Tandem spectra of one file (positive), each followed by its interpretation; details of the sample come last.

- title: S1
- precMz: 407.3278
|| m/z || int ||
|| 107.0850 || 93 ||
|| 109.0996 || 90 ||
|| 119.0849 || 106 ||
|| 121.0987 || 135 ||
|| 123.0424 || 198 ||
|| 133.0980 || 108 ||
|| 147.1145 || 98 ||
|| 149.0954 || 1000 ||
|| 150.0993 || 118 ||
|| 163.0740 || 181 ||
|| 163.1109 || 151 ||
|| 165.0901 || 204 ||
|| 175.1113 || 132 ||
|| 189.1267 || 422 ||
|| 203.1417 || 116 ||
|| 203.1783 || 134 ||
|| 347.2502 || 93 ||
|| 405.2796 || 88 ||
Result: Tentative composition C24H43N2O3+. Confidence 0.66. Observed at 437 s.
Fragment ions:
107.0850: C8H11+
109.0996: C8H13+
119.0849: C9H11+
121.0987: C4H13N2O2+
123.0424: C7H7O2+
133.0980: C5H13N2O2+
147.1145: C6H15N2O2+
149.0954: C10H13O+
163.0740: C10H11O2+
163.1109: C11H15O+
165.0901: C10H13O2+
175.1113: C12H15O+
189.1267: C13H17O+
203.1417: C14H19O+
203.1783: C15H23+

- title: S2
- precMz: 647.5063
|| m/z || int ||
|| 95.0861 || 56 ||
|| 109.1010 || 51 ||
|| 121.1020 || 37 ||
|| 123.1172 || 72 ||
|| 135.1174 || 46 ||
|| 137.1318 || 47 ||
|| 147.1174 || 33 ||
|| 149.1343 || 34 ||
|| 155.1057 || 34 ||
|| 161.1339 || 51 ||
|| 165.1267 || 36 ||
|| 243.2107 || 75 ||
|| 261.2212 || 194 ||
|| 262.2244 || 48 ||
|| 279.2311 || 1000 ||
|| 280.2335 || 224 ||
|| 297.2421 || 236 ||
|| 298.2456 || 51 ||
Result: Tentative composition C36H71O9+. Confidence 0.57. Observed at 367 s.
Fragment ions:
95.0861: C7H11+
109.1010: C8H13+
123.1172: C9H15+
135.1174: C10H15+
137.1318: C10H17+
161.1339: C12H17+
243.2107: C18H27+
261.2212: C18H29O+
279.2311: C18H31O2+
297.2421: C18H33O3+

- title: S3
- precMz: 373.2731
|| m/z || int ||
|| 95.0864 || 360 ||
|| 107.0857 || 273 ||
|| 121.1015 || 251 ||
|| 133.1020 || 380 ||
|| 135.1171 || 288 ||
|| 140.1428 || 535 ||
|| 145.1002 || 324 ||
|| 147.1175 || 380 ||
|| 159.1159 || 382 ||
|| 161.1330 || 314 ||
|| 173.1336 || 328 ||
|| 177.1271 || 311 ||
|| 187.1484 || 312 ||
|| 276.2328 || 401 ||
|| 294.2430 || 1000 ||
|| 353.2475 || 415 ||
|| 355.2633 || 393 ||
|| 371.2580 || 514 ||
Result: Tentative composition C24H37O3+. Confidence 0.86. Observed at 276 s.
Fragment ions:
95.0864: C7H11+
107.0857: C8H11+
121.1015: C9H13+
133.1020: C10H13+
135.1171: C10H15+
145.1002: C11H13+
147.1175: C11H15+
159.1159: C12H15+
161.1330: C12H17+
173.1336: C13H17+
177.1271: C12H17O+
187.1484: C14H19+
355.2633: C24H35O2+ (loss of H2O)

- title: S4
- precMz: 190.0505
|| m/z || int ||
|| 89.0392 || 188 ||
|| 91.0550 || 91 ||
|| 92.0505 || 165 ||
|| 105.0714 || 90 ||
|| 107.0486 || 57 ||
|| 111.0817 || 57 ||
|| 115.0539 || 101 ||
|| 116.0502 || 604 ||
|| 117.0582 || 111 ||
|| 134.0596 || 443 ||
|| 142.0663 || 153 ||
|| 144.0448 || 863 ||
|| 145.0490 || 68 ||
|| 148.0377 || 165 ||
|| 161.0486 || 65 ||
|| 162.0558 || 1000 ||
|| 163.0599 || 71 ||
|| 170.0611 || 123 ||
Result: Likely metal adduct ion. Confidence 0.68. Observed at 138 s.

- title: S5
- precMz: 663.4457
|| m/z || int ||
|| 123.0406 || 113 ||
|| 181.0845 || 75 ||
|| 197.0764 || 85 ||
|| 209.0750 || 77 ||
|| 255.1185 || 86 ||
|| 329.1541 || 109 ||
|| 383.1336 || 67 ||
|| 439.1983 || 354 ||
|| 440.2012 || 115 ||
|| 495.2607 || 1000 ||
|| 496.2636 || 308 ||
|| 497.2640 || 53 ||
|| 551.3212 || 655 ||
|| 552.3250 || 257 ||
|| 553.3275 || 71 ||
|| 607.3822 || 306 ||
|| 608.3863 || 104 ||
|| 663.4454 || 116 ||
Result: [M+H]+ of C42H63O4P, probably Tris(2,4-di-tert-butylphenyl)phosphate, CC(C)(C)c1ccc(OP(=O)(Oc2ccc(C(C)(C)C)cc2C(C)(C)C)Oc2ccc(C(C)(C)C)cc2C(C)(C)C)c(C(C)(C)C)c1. Some main peaks are unassigned, so the spectrum may be mixed. Observed at 661 s.

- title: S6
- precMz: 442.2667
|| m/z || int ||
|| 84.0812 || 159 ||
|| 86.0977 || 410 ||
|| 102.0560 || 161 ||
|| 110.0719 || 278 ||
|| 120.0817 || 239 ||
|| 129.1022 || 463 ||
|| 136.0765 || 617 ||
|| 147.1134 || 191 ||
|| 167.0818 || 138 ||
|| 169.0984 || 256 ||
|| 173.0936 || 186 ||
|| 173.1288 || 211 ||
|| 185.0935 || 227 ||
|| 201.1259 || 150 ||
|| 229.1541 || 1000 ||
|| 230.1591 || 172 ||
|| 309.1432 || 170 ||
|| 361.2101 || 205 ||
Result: Tentative composition C20H36N5O6+. Another ion of the same compound would help confirm this. Confidence 0.51. Observed at 178 s.
Fragment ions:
84.0812: C5H10N+
86.0977: C5H12N+
102.0560: C4H8NO2+
110.0719: C5H8N3+
120.0817: C8H10N+
129.1022: C6H13N2O+
136.0765: C8H10NO+
147.1134: C6H15N2O2+
167.0818: C8H11N2O2+
169.0984: C8H13N2O2+
173.0936: C7H13N2O3+
173.1288: C8H17N2O2+
185.0935: C8H13N2O3+
229.1541: C11H21N2O3+
309.1432: C15H21N2O5+

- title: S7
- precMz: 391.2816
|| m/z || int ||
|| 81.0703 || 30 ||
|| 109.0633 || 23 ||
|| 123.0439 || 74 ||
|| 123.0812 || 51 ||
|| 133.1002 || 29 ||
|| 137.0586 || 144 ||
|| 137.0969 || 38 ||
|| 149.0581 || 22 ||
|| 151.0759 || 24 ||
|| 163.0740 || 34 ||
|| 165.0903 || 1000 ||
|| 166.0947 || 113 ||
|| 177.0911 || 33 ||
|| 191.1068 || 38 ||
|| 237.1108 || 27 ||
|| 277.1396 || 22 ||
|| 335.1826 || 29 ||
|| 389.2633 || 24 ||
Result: Tentatively 9'-Carboxy-alpha-chromanol, Cc1c(C)c2c(c(C)c1O)CCC(C)(CCCC(C)CCCC(C)C(=O)O)O2 (C24H38O4, [M+H]+). Confidence 0.50. Observed at 438 s.
Fragment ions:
123.0439: C7H7O2+
123.0812: C8H11O+
137.0586: C8H9O2+
165.0903: C10H13O2+
Candidates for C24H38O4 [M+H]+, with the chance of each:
50% 9'-Carboxy-alpha-chromanol, Cc1c(C)c2c(c(C)c1O)CCC(C)(CCCC(C)CCCC(C)C(=O)O)O2
50% none of these

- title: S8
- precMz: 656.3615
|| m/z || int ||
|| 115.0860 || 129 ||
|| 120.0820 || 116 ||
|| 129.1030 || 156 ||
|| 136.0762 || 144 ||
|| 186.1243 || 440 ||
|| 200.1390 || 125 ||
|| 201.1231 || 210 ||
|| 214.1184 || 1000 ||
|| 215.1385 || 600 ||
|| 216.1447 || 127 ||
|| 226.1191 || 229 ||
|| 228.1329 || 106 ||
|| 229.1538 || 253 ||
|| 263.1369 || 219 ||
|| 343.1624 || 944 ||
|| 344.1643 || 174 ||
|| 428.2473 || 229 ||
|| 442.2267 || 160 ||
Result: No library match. Formula: undetermined. Fragments with one fitting formula: 115.0860 C5H11N2O+. Observed at 202 s.

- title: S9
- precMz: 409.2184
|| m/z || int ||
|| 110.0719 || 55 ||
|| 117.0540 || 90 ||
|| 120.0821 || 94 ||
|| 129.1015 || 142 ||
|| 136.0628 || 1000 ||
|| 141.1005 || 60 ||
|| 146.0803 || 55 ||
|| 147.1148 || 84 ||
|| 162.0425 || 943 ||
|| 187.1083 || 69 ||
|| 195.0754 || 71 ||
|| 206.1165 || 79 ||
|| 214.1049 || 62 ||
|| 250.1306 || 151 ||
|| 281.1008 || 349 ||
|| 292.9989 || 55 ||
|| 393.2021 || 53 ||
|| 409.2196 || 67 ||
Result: Ion C17H33N2O9+, likely [M+H]+ of C17H32N2O9; structure open. A better scan would help confirm this. Confidence 0.80. Observed at 159 s.
Fragment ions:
117.0540: C5H9O3+
120.0821: C8H10N+
129.1015: C6H13N2O+
141.1005: C7H13N2O+
146.0803: C6H12NO3+
147.1148: C6H15N2O2+
187.1083: C8H15N2O3+
195.0754: C9H11N2O3+
206.1165: C12H16NO2+
214.1049: C10H16NO4+
250.1306: C10H20NO6+
409.2196: C17H33N2O9+ precursor

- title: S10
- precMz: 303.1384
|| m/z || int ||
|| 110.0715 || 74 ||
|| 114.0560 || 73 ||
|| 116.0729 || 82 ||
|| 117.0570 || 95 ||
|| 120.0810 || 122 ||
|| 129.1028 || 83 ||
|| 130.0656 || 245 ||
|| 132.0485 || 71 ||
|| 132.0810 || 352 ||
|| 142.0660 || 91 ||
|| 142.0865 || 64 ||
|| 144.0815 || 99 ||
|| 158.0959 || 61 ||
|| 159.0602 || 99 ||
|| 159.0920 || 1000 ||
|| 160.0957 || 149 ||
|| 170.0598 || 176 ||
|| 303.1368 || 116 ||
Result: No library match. Ranked ion formulas (unconfirmed): C13H23N2O4S+, score 0.23. Fragments with one fitting formula: 114.0560 C5H8NO2+. Observed at 181 s.

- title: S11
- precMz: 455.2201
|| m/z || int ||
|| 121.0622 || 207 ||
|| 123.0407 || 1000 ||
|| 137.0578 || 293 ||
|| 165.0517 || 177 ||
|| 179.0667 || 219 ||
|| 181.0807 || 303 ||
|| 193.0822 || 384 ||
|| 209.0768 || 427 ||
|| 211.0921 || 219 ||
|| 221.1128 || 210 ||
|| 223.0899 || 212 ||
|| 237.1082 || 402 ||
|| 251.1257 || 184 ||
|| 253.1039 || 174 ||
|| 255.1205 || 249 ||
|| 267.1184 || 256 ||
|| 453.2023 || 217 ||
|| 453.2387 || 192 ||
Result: Ion C21H36NaO9+, likely [M+Na]+ of C21H36O9; structure open. Confidence 0.88. Observed at 575 s.
Fragment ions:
121.0622: C6H10NaO+
123.0407: C5H8NaO2+
165.0517: C7H10NaO3+
179.0667: C8H12NaO3+
193.0822: C9H14NaO3+
209.0768: C9H14NaO4+
211.0921: C9H16NaO4+
221.1128: C11H18NaO3+
237.1082: C11H18NaO4+
253.1039: C11H18NaO5+
267.1184: C12H20NaO5+

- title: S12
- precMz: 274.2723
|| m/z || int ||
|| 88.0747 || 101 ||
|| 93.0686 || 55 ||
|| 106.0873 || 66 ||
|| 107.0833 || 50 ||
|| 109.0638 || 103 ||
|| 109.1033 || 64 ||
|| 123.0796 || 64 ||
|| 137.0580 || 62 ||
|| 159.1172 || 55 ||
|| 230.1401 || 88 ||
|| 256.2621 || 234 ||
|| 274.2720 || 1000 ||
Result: Tentative composition C16H36NO2+. Observed at 584 s.

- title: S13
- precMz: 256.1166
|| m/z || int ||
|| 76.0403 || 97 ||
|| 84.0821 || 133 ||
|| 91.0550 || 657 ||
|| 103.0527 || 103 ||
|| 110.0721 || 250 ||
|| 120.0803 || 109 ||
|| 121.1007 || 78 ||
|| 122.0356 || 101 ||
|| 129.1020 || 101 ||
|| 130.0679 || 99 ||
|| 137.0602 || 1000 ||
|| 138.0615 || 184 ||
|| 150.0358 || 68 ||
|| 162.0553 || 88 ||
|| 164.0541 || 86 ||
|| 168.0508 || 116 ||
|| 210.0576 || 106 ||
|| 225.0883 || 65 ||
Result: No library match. Ranked ion formulas (unconfirmed): C12H18NO5+, score 0.56. If C12H18NO5+: fragments: 164.0541 C5H10NO5+, 162.0553 C9H8NO2+, 137.0602 C8H9O2+, 121.1007 C9H13+, 120.0803 C8H10N+, 103.0527 C8H7+, 91.0550 C7H7+, 84.0821 C5H10N+, 76.0403 C2H6NO2+. Observed at 152 s.

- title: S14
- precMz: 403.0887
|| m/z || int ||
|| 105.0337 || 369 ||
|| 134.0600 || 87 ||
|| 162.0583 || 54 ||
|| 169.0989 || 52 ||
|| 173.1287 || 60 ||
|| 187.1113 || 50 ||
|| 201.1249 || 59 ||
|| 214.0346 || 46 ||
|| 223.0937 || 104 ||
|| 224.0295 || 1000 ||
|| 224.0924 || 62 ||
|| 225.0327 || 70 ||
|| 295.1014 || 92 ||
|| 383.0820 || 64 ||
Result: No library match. Ranked ion formulas (unconfirmed): C15H20N2O9P+, score 0.14. Observed at 122 s.

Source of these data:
Source: Mus musculus
Acquired on: maXis
Preparation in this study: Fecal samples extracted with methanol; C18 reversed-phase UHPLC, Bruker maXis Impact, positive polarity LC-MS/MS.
Run details: material: feces; method: C18 RP-UHPLC, positive mode, maXis Impact; extract: methanol
Dataset: SEED Mouse Fecal
